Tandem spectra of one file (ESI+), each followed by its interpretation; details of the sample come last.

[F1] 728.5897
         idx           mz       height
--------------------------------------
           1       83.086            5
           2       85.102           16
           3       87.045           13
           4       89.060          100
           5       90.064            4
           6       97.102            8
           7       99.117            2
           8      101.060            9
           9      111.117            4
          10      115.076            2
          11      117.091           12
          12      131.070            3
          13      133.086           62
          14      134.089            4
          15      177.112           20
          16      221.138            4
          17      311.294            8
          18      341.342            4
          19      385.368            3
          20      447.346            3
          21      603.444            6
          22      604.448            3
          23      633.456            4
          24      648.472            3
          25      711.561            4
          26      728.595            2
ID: [M+NH4]+ of C38H78O11; a weak lead is CCCCCCCCCCCCCCCCCCOCCOCCOCCOCCOCCOCCOCCOCCOCCOCCO or something close to it. Class: Organooxygen compounds. RT 6.3 min.
Chance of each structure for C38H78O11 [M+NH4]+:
- CCCCCCCCCCCCCCCCCCOCCOCCOCCOCCOCCOCCOCCOCCOCCOCCO 52%
- other 48%
Peaks:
- m/z 728.595 C38H82NO11+ precursor
- m/z 341.342 C22H45O2+
- m/z 311.294 C20H39O2+
- m/z 117.091 C6H13O2+
- m/z 111.117 C8H15+
- m/z 101.060 C5H9O2+
- m/z 97.102 C7H13+
- m/z 87.045 C4H7O2+
- m/z 85.102 C6H13+
- m/z 83.086 C6H11+

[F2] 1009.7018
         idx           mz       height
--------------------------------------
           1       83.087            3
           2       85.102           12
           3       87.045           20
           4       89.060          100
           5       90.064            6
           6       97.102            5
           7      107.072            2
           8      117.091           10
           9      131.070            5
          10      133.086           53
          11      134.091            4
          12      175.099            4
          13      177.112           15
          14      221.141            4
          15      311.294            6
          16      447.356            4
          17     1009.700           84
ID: Low-mass fragments fit 131.070 C6H11O3+, 117.091 C6H13O2+, 89.060 C4H9O2+, 87.045 C4H7O2+, 85.102 C6H13+. Possible markers: 89.060 (polyethylene glycol unit). No formula scored well. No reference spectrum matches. RT 5.9 min.

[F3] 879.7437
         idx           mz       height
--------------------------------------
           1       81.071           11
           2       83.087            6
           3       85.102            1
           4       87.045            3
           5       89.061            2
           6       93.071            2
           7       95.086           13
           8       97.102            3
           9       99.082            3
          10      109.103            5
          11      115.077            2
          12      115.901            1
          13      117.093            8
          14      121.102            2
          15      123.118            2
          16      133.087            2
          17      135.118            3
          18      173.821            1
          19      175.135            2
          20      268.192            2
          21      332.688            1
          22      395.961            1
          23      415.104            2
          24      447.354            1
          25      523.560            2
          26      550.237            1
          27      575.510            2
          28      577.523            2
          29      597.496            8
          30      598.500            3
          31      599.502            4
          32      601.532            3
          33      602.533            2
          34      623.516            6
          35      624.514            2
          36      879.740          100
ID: Composition C55H100NaO6+; not identified further. This scan alone may not settle the call. RT 7.5 min.

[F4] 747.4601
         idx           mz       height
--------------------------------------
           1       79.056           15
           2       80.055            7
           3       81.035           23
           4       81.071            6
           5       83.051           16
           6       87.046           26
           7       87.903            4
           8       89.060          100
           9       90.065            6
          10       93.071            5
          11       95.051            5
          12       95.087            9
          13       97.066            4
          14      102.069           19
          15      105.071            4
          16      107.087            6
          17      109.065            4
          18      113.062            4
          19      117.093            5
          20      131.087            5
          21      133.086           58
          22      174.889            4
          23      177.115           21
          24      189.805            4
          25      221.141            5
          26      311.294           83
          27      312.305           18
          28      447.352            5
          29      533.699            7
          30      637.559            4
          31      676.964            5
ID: Low-mass fragments fit 89.060 C4H9O2+. Possible markers: 89.060 (polyethylene glycol unit). No formula scored well. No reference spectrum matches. RT 7.8 min.

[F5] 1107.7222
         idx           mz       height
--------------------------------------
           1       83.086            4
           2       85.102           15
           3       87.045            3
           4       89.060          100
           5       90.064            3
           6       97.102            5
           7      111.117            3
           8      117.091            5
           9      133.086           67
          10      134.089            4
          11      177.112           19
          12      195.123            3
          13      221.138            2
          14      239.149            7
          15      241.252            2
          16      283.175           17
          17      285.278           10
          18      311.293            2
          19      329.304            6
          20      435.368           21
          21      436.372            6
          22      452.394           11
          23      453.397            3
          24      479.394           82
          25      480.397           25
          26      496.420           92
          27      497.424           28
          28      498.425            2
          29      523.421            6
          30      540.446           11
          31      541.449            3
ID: Low-mass fragments fit 89.060 C4H9O2+, 85.102 C6H13+. Possible markers: 89.060 (polyethylene glycol unit). No formula scored well. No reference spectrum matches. RT 6.0 min.

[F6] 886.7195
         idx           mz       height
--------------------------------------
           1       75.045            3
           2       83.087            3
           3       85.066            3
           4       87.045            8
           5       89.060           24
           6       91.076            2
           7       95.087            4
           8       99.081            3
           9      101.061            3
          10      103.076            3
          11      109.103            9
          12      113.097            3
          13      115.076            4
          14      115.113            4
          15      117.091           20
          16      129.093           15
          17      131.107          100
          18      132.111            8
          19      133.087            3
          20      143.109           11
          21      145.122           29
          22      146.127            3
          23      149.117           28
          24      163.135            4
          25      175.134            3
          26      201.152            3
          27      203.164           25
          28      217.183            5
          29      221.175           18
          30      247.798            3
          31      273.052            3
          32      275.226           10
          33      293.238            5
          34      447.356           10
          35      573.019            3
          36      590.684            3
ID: Low-mass fragments fit 149.117 C7H17O3+, 145.122 C8H17O2+, 131.107 C7H15O2+, 117.091 C6H13O2+, 89.060 C4H9O2+. Possible markers: 89.060 (polyethylene glycol unit). No formula scored well. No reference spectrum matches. RT 6.8 min.

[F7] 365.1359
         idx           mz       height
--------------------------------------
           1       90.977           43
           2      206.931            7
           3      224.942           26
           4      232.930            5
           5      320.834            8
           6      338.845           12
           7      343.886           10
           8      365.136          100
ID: Ion formula probably C20H22NaO5+. This ion alone may not settle the call. RT 8.0 min.

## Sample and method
Sample origin: Homo sapiens
Acquired on: Q Exactive
Preparation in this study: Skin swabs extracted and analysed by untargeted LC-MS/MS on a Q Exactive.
Material: skin swab
Title: MS Person Group 2
Keywords: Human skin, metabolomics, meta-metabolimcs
